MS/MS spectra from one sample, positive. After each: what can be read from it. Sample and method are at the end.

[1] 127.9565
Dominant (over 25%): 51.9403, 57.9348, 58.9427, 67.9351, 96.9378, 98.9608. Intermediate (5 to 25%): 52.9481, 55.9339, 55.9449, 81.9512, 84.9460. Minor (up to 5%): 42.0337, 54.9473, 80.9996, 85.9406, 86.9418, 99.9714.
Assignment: Likely inorganic or metal-containing ion. (p = 0.80).

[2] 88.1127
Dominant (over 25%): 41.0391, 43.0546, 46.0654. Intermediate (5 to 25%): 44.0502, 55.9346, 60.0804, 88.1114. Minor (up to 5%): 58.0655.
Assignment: C5H14N+; most likely C5H13N as [M+H]+. No structure assigned. Likely class: Organonitrogen compounds. (p = 0.89).
Possible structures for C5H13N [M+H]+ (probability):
- N-ethylpropan-1-amine, CCCNCC (0.16)
- N,N-dimethylpropan-1-amine, CCCN(C)C (0.08)
- N-ethylpropan-2-amine, CCNC(C)C (0.04)
- methanidyl-methyl-propan-2-ylazanium, [CH2-][NH+](C)C(C)C (0.03)
- something else (0.69)
Peak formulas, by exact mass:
- 41.0391: C3H5+ (C2H9N lost)
- 43.0546: C3H7+ (C2H7N lost)
- 44.0502: C2H6N+ (C3H8 lost)
- 46.0654: C2H8N+ (C3H6 lost)
- 58.0655: C3H8N+ (C2H6 lost)
- 60.0804: C3H10N+ (C2H4 lost)
- 88.1114: C5H14N+ precursor

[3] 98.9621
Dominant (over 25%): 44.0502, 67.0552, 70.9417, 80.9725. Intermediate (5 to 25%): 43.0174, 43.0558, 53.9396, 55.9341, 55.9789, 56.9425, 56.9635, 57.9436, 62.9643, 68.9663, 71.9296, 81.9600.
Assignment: Likely inorganic or metal-containing ion. (p = 0.80).

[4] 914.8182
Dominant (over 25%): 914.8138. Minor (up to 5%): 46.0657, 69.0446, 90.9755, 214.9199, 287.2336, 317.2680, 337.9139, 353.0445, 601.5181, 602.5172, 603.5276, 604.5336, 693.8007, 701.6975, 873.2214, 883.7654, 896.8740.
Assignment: The ion is C58H108NO6+.

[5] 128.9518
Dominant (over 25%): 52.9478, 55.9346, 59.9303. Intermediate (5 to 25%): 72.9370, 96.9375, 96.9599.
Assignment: Likely inorganic or metal-containing ion. (p = 0.80).

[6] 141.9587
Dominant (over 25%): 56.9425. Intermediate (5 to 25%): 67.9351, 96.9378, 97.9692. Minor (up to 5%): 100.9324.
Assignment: Likely inorganic or metal-containing ion. (p = 0.80).

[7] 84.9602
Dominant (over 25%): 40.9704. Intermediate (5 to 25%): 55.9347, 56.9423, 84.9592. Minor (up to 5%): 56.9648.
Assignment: Likely inorganic or metal-containing ion. (p = 0.80).

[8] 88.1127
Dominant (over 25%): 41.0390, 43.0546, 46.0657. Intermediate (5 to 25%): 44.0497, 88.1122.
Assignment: C5H14N+; most likely C5H13N as [M+H]+. No structure assigned. (p = 0.89).
Possible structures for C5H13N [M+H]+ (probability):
- N-ethylpropan-1-amine, CCCNCC (0.16)
- N,N-dimethylpropan-1-amine, CCCN(C)C (0.08)
- N-ethylpropan-2-amine, CCNC(C)C (0.04)
- methanidyl-methyl-propan-2-ylazanium, [CH2-][NH+](C)C(C)C (0.03)
- something else (0.69)
Peak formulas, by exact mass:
- 41.0390: C3H5+ (C2H9N lost)
- 43.0546: C3H7+ (C2H7N lost)
- 44.0497: C2H6N+ (C3H8 lost)
- 46.0657: C2H8N+ (C3H6 lost)
- 88.1122: C5H14N+ precursor

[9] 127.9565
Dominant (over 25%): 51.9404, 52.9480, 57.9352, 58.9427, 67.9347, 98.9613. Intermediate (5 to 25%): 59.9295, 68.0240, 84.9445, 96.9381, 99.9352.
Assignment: Likely inorganic or metal-containing ion. (p = 0.80).

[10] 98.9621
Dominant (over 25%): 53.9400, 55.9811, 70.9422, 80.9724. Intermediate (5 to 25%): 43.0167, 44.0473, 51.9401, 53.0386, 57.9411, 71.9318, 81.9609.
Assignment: Likely inorganic or metal-containing ion. (p = 0.80).

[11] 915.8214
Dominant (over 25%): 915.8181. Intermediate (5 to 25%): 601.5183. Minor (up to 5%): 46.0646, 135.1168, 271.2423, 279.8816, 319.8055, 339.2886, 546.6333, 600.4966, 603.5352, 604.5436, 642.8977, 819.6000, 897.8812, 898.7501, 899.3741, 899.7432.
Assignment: By mass alone: 135.1168 C10H15+, 46.0646 C2H8N+. No formula scored well. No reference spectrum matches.

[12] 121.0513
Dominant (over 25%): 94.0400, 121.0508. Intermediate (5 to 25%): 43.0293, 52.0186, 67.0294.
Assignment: Likely Purine, c1ncc2nc[nH]c2n1 (C5H4N4, [M+H]+). (p = 0.86).
Possible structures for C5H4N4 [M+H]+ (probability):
- Purine, c1ncc2nc[nH]c2n1 (0.86)
- something else (0.14)
Peak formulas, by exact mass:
- 52.0186: C3H2N+ (C2H3N3 lost)
- 67.0294: C3H3N2+ (C2H2N2 lost)
- 94.0400: C4H4N3+ (HCN lost)
- 121.0508: C5H5N4+ precursor

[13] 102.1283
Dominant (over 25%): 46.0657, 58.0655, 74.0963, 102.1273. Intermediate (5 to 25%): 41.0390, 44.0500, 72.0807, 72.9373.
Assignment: Likely Triethylamine, CCN(CC)CC (C6H15N, [M+H]+). (p = 0.80).
Possible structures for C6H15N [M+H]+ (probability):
- Triethylamine, CCN(CC)CC (0.80)
- something else (0.20)
Peak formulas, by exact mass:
- 41.0390: C3H5+ (C3H11N lost)
- 44.0500: C2H6N+ (C4H10 lost)
- 46.0657: C2H8N+ (C4H8 lost)
- 58.0655: C3H8N+ (C3H8 lost)
- 72.0807: C4H10N+ (C2H6 lost)
- 74.0963: C4H12N+ (C2H4 lost)
- 102.1273: C6H16N+ precursor

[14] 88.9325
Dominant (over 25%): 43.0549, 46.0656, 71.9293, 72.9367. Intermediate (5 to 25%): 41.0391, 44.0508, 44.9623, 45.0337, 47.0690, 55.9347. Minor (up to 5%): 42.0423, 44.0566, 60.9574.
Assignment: Probably not a sample metabolite as such: iron adduct ion, FeHO2+. (p = 0.97).

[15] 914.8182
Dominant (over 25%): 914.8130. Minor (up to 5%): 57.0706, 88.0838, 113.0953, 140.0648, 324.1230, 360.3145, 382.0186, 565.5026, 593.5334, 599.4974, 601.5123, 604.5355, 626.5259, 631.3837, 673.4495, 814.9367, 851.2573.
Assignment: Tentative composition C58H108NO6+.

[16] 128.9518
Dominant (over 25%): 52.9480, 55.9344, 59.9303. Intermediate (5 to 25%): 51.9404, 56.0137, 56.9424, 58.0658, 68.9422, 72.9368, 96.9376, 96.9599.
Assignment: Likely inorganic or metal-containing ion. (p = 0.80).

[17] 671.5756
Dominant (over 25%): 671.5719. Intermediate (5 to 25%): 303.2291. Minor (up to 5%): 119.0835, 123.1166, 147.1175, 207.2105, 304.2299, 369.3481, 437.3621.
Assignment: Tentatively the lipid CE 18:2 (C45H76O2, [M+Na]+). (p = 0.55).
Peak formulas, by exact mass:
- 123.1166: C9H15+
- 147.1175: C11H15+
- 207.2105: C15H27+
- 303.2291: C18H32NaO2+
- 671.5719: C45H76NaO2+ precursor

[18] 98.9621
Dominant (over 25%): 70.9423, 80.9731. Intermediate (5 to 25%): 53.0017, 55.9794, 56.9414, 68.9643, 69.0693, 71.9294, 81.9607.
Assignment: Likely inorganic or metal-containing ion. This scan alone may not settle the call. (p = 0.78).

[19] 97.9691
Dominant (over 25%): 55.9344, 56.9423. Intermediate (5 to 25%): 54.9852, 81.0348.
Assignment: Likely inorganic or metal-containing ion. (p = 0.80).

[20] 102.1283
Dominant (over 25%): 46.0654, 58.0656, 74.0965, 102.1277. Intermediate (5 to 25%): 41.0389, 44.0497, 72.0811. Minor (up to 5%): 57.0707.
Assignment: Likely Triethylamine, CCN(CC)CC (C6H15N, [M+H]+). (p = 0.80).
Possible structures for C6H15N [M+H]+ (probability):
- Triethylamine, CCN(CC)CC (0.80)
- something else (0.20)
Peak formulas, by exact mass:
- 41.0389: C3H5+ (C3H11N lost)
- 44.0497: C2H6N+ (C4H10 lost)
- 46.0654: C2H8N+ (C4H8 lost)
- 57.0707: C4H9+ (C2H7N lost)
- 58.0656: C3H8N+ (C3H8 lost)
- 72.0811: C4H10N+ (C2H6 lost)
- 74.0965: C4H12N+ (C2H4 lost)
- 102.1277: C6H16N+ precursor

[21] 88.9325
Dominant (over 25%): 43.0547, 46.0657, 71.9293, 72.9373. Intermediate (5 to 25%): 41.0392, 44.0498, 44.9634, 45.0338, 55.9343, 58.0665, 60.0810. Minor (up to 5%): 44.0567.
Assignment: Probably not a sample metabolite as such: iron adduct ion, FeHO2+. (p = 0.97).

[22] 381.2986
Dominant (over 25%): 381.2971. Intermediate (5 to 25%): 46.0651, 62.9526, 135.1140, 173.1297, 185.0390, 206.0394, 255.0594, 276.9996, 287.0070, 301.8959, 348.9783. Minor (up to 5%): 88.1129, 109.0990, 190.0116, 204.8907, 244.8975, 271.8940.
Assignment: By mass alone: 46.0651 C2H8N+. No formula scored well. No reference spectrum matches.

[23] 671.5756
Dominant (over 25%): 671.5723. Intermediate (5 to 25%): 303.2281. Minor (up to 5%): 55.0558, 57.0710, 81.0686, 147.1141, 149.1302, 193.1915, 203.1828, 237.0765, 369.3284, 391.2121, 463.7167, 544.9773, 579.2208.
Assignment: Tentatively the lipid CE 18:2 (C45H76O2, [M+Na]+). (p = 0.64).
Peak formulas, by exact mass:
- 303.2281: C18H32NaO2+
- 671.5723: C45H76NaO2+ precursor

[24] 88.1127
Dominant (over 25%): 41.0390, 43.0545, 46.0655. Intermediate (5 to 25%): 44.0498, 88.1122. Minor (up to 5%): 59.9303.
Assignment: C5H14N+; most likely C5H13N as [M+H]+. No structure assigned. (p = 0.89).
Possible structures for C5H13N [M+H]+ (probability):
- N-ethylpropan-1-amine, CCCNCC (0.16)
- N,N-dimethylpropan-1-amine, CCCN(C)C (0.08)
- N-ethylpropan-2-amine, CCNC(C)C (0.04)
- methanidyl-methyl-propan-2-ylazanium, [CH2-][NH+](C)C(C)C (0.03)
- something else (0.69)
Peak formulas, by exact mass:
- 41.0390: C3H5+ (C2H9N lost)
- 43.0545: C3H7+ (C2H7N lost)
- 44.0498: C2H6N+ (C3H8 lost)
- 46.0655: C2H8N+ (C3H6 lost)
- 88.1122: C5H14N+ precursor

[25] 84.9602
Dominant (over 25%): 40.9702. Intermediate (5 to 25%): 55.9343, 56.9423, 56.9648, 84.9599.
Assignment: Likely inorganic or metal-containing ion. (p = 0.80).

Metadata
Source: Homo sapiens
Mass spectrometer: 6545 Q-TOF LC/MS
Dose: 30 uL injection
Data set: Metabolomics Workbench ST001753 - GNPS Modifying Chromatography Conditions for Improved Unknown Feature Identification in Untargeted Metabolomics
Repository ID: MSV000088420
